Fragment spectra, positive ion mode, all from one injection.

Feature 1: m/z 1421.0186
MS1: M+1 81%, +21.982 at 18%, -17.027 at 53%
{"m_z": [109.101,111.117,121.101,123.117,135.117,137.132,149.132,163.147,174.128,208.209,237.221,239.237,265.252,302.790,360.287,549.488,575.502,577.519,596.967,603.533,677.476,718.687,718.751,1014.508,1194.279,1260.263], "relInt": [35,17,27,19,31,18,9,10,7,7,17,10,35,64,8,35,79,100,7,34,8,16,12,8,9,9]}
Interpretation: Ion formula C77H148NO17P2+; adduct and structure open. Much of the strong signal is not assigned to this ion. Eluted at 1171 s. Collision energy 30.

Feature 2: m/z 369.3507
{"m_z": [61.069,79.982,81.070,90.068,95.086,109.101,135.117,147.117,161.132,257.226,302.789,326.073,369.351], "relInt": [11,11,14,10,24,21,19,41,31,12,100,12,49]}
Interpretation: Formula: undetermined. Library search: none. Eluted at 1170 s. Collision energy 30.

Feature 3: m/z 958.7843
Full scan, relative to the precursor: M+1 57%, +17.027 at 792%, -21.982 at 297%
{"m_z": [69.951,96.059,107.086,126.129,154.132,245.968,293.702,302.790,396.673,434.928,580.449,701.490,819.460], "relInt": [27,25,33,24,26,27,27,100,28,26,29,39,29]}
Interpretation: Best ion formula, uncertain: C62H104NO6+. Much of the strong signal is not assigned to this ion. Eluted at 1170 s. Collision energy 30.

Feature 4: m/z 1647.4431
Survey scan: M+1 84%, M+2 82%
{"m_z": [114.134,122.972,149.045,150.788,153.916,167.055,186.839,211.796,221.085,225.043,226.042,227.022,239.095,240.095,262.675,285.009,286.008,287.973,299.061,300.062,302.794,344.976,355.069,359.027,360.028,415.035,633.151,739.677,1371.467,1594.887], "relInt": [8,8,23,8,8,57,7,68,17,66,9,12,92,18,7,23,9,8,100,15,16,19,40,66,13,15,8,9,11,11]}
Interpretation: Likely siloxane background ion. Eluted at 1172 s. Collision energy 30.

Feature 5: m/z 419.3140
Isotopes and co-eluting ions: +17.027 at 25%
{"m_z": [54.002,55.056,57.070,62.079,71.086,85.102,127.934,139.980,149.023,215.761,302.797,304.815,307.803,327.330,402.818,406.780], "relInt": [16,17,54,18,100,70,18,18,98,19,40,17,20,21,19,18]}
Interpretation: Formula: undetermined. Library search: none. Eluted at 1169 s. Collision energy 30.

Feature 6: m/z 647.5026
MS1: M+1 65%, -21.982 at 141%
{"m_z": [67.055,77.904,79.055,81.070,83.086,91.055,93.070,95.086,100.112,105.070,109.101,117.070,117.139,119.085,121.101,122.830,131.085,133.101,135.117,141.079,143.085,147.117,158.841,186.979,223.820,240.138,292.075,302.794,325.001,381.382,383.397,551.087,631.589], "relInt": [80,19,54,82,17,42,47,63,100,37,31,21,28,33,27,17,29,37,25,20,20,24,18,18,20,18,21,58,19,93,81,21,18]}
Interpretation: Formula: undetermined. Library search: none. Eluted at 1170 s. Collision energy 30.

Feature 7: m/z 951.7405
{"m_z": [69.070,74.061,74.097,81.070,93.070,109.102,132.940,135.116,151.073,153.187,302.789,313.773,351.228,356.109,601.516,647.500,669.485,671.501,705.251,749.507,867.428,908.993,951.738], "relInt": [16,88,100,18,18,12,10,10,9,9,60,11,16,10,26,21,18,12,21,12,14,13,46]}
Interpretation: Formula: undetermined. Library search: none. The spectrum may be mixed. Eluted at 1169 s. Collision energy 30.

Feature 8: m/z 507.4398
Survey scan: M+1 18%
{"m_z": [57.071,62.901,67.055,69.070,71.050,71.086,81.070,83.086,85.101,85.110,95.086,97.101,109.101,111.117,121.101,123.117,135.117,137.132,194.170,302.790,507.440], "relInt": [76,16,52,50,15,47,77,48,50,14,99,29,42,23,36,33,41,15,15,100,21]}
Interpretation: Ion formula C32H59O4+; adduct and structure open. Possibly formed in the source. Eluted at 1166 s. Collision energy 30.
Peak formulas, by exact mass: 507.440 C32H59O4+ (precursor) | 137.132 C10H17+ | 135.117 C10H15+ | 123.117 C9H15+ | 121.101 C9H13+ | 111.117 C8H15+ | 109.101 C8H13+ | 97.101 C7H13+ | 95.086 C7H11+ | 85.101 C6H13+ | 83.086 C6H11+ | 81.070 C6H9+ | 71.086 C5H11+ | 71.050 C4H7O+ | 69.070 C5H9+ | 67.055 C5H7+ | 57.071 C4H9+

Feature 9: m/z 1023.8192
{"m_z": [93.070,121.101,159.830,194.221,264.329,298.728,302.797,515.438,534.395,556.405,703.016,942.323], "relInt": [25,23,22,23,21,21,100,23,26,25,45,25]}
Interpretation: Formula: undetermined. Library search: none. Eluted at 1167 s. Collision energy 30.

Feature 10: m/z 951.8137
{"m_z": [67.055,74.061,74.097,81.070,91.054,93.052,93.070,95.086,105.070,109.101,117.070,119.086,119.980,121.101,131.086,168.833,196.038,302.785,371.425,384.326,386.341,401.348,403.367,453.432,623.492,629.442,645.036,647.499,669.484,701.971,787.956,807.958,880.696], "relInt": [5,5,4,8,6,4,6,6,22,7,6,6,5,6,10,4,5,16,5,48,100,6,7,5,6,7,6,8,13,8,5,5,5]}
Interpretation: Best ion formula, uncertain: C60H107N2O6+. Another ion of the same compound would help confirm this. The spectrum may be mixed. Eluted at 1172 s. Collision energy 30.
Peak formulas, by exact mass: 669.484 C40H65N2O6+ | 647.499 C38H67N2O6+ | 453.432 C29H57O3+ | 384.326 C26H42NO+ | 131.086 C10H11+ | 121.101 C9H13+ | 119.086 C9H11+ | 117.070 C9H9+ | 109.101 C8H13+ | 105.070 C8H9+ | 95.086 C7H11+ | 93.070 C7H9+ | 91.054 C7H7+ | 81.070 C6H9+ | 74.097 C4H12N+ | 74.061 C3H8NO+ | 67.055 C5H7+

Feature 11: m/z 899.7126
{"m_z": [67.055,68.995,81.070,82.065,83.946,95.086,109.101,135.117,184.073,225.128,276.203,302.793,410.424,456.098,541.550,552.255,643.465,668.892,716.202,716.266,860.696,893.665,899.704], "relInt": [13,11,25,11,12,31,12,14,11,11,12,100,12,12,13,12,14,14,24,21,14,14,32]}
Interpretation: Formula: undetermined. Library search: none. The spectrum may be mixed. Eluted at 1171 s. Collision energy 30.

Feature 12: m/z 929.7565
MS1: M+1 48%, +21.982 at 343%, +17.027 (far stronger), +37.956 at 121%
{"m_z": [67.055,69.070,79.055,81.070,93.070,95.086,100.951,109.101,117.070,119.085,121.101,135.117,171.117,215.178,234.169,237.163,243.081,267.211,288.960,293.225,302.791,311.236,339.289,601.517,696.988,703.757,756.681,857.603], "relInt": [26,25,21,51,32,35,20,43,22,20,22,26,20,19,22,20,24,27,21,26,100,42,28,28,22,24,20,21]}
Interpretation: Best ion formula, uncertain: C59H102NaO6+. Another ion of the same compound would help confirm this. Eluted at 1171 s. Collision energy 30.
Peak formulas, by exact mass: 756.681 C53H88O2+• | 601.517 C37H70NaO4+ | 339.289 C19H40NaO3+ | 267.211 C20H27+ | 243.081 C18H11O+ | 171.117 C13H15+ | 135.117 C10H15+ | 121.101 C9H13+ | 119.085 C9H11+ | 117.070 C9H9+ | 109.101 C8H13+ | 95.086 C7H11+ | 93.070 C7H9+ | 81.070 C6H9+ | 79.055 C6H7+ | 69.070 C5H9+ | 67.055 C5H7+

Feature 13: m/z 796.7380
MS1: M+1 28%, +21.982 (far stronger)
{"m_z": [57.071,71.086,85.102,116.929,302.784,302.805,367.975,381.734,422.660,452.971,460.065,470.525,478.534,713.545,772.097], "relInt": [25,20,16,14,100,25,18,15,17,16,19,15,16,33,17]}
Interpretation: Best ion formula, uncertain: C49H98NO6+. Much of the strong signal is not assigned to this ion. Eluted at 1168 s. Collision energy 30.

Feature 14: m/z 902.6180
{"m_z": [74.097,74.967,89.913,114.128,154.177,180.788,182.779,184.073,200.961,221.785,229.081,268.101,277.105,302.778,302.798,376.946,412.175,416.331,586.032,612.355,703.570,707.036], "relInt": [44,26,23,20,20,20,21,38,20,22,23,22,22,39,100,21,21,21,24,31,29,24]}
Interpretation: Formula: undetermined. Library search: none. Eluted at 1165 s. Collision energy 30.

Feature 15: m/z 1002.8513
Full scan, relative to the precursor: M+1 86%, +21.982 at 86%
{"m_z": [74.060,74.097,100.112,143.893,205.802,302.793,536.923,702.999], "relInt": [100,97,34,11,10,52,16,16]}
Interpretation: Formula: undetermined. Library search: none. Eluted at 1169 s. Collision energy 30.

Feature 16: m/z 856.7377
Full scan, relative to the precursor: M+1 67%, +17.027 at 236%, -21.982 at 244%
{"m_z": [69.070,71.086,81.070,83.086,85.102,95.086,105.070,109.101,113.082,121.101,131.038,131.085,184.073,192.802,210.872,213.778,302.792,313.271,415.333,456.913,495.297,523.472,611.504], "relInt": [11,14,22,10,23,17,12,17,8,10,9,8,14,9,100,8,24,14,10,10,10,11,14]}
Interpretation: Best ion formula, uncertain: C54H98NO6+. Likely class: Glycerolipids. Eluted at 1166 s. Collision energy 30.
Peak formulas, by exact mass: 611.504 C40H67O4+ | 523.472 C33H63O4+ | 184.073 C9H12O4+• | 131.085 C10H11+ | 121.101 C9H13+ | 109.101 C8H13+ | 105.070 C8H9+ | 95.086 C7H11+ | 85.102 C6H13+ | 83.086 C6H11+ | 81.070 C6H9+ | 71.086 C5H11+ | 69.070 C5H9+

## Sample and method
Mass spectrometer: Thermo Q Exactive HF-X Orbitrap
Sample metadata: run type: pooled QC; method: data-dependent MS2, positive mode; chromatography: Reversed phase; Thermo Accucore C30 (150 x 2.1mm,2.6um); material: Hep3B Cells
Dataset: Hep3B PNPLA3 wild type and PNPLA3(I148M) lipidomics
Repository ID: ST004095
